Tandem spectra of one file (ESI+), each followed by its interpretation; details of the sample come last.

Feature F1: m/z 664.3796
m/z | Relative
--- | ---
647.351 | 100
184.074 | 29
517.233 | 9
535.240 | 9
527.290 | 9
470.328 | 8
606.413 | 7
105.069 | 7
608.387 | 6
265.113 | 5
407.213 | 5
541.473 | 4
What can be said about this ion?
Unassigned. RT = 2.3 min

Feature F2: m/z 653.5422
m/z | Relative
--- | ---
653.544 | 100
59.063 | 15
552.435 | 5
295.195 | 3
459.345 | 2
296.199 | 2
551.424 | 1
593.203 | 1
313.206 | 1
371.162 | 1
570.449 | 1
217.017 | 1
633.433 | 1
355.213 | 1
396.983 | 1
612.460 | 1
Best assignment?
Best ion formula, uncertain: C38H73N2O6+. This ion alone may not settle the call. RT = 2.3 min

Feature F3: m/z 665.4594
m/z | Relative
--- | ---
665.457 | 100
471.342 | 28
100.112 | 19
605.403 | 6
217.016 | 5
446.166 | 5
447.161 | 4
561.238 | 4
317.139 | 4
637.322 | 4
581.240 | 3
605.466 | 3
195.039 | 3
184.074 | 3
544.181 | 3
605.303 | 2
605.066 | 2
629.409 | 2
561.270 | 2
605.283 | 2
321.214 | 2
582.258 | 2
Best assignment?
Fragments with one fitting formula: 100.112 C6H14N+. RT = 2.6 min

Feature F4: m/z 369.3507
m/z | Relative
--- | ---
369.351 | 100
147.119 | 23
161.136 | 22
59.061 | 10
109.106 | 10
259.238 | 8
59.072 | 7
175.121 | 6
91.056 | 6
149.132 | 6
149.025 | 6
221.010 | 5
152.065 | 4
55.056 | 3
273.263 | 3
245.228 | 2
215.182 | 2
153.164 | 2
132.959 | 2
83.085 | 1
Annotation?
Best ion formula, uncertain: C27H45+. This spectrum alone may not be enough to confirm it. RT = 3.0 min

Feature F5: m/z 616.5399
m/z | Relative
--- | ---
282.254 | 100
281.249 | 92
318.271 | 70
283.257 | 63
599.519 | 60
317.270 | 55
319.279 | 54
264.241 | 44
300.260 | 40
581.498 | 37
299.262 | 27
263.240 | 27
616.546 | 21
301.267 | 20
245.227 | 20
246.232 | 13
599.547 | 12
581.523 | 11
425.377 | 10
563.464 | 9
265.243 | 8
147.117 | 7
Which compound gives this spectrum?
Best ion formula, uncertain: C36H72NO6+. The selected precursor is its M+2 isotope peak. RT = 3.0 min

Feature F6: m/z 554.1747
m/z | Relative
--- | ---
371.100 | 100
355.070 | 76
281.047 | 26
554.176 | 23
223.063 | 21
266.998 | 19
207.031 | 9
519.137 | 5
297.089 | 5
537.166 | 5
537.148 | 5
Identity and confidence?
Likely siloxane background ion. RT = 3.1 min

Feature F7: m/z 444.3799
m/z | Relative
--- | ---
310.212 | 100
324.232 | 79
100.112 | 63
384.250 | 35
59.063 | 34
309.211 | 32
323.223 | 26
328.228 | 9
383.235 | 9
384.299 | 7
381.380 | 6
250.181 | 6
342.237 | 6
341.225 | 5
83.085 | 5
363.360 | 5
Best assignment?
Fragments with one fitting formula: 100.112 C6H14N+, 83.085 C6H11+. RT = 3.2 min

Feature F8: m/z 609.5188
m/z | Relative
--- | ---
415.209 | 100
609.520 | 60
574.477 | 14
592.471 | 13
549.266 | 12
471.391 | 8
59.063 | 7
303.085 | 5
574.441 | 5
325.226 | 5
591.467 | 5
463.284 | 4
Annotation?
Best ion formula, uncertain: C36H69N2O5+. This ion alone may not settle the call. RT = 3.2 min

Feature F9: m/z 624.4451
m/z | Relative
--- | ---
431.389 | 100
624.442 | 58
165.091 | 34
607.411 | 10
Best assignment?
Formula candidates: C35H62NO8+, score 0.31. RT = 3.3 min

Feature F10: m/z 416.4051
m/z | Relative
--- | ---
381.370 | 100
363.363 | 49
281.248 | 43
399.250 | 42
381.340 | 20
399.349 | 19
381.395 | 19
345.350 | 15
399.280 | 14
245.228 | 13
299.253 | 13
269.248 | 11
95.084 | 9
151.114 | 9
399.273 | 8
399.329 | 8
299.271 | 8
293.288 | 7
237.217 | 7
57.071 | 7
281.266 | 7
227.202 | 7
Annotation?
Mass differences fit H2O + NH3 to 381.370. Fragments with one fitting formula: 57.071 C4H9+. RT = 3.4 min

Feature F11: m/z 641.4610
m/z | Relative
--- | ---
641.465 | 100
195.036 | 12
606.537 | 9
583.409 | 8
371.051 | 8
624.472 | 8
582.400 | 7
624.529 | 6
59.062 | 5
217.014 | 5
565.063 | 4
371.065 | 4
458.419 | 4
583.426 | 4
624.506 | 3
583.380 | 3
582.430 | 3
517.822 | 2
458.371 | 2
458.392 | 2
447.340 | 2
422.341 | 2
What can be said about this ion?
Best ion formula, uncertain: C33H67N2NaO6P+. RT = 3.6 min

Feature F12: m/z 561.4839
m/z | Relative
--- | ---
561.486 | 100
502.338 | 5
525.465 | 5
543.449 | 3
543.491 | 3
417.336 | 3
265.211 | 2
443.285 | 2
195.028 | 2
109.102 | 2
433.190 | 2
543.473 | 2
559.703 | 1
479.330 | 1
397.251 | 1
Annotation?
Mass differences fit 2 H2O to 525.465. Fragments with one fitting formula: 109.102 C8H13+. RT = 3.8 min

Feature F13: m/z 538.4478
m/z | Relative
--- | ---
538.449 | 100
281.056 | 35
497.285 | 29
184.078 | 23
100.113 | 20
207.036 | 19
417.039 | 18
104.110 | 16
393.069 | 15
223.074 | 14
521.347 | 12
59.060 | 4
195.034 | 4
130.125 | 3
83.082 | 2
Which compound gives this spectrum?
Fragments with one fitting formula: 100.113 C6H14N+, 59.060 C2H7N2+. RT = 4.1 min

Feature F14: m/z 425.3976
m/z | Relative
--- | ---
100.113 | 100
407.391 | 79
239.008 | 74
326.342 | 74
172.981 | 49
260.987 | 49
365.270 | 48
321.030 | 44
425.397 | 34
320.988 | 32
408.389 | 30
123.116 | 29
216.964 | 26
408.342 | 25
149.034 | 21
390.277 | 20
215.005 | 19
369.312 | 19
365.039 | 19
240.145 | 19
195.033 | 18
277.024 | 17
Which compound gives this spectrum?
Mass differences fit H2O to 407.391. Fragments with one fitting formula: 100.113 C6H14N+. RT = 4.4 min

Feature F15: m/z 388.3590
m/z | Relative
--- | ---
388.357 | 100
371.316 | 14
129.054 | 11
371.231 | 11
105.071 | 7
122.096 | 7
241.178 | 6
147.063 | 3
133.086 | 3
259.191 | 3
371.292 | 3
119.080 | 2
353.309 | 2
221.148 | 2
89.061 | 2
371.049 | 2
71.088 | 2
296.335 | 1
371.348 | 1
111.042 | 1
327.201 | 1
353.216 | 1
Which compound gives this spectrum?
Fragments with one fitting formula: 122.096 C8H12N+, 89.061 C4H9O2+. RT = 4.9 min

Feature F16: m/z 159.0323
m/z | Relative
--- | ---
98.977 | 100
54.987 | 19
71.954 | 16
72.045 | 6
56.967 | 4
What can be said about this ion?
Likely inorganic or metal-containing ion. RT = 5.0 min

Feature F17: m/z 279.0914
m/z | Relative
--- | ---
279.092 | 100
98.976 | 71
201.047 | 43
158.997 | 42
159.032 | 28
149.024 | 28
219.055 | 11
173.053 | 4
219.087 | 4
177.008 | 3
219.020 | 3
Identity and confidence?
Likely metal adduct ion. RT = 5.1 min

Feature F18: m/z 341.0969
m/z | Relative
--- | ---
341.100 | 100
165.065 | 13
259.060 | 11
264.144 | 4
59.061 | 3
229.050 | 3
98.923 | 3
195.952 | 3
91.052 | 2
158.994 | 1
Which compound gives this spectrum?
Mass differences fit C6H8O6 to 165.065. Fragments with one fitting formula: 59.061 C2H7N2+. RT = 5.1 min

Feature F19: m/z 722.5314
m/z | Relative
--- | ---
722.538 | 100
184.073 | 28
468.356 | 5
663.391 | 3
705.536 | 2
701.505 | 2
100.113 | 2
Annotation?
Fragments with one fitting formula: 100.113 C6H14N+. Formula candidates: C38H77NO9P+, score 0.49. RT = 5.2 min

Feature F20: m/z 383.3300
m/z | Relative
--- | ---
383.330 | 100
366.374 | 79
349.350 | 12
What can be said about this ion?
Best ion formula, uncertain: C27H43O+. This spectrum alone may not be enough to confirm it. RT = 5.5 min

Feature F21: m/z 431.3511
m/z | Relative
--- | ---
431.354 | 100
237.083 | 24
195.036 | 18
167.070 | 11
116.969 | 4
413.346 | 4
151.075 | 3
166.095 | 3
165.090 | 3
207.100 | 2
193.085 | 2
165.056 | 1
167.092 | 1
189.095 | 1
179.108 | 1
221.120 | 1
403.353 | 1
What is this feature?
Composition C28H47O3+; not identified further. A better scan would help confirm this. RT = 5.5 min

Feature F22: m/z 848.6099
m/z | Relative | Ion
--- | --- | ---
848.609 | 100 | C45H86NO13+ (precursor)
830.602 | 71 | C45H84NO12+ loss of H2O
506.491 | 66 | C33H64NO2+
761.455 | 27 | 
788.501 | 22 | 
488.472 | 19 | C29H62NO4+
394.196 | 16 | C28H26O2+•
771.526 | 15 | C42H75O12+ loss of C3H11NO
524.503 | 14 | C33H66NO3+
184.073 | 14 | C9H12O4+•
750.551 | 13 | 
250.249 | 10 | 
788.555 | 10 | C42H78NO12+ loss of C3H8O
752.500 | 10 | 
790.577 | 8 | 
654.507 | 7 | C38H70O8+•
506.464 | 6 | 
828.540 | 6 | 
790.619 | 6 | 
776.523 | 6 | 
553.340 | 5 | 
363.164 | 4 | 
Identity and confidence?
Likely formula C45H85NO13 ([M+H]+, ion C45H86NO13+). RT = 5.6 min

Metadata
Organism or sample type: Homo sapiens
Treatment: electroconvulsive therapy
Clinical group: treatment-resistant depression
Material: blood plasma
Method: QTOF positive mode
Time: about 3 weeks, before tenth ECT
Title: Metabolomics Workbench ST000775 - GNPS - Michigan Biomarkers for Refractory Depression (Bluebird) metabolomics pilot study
Keywords: Metabolomics Workbench, ST000775, MS analysis
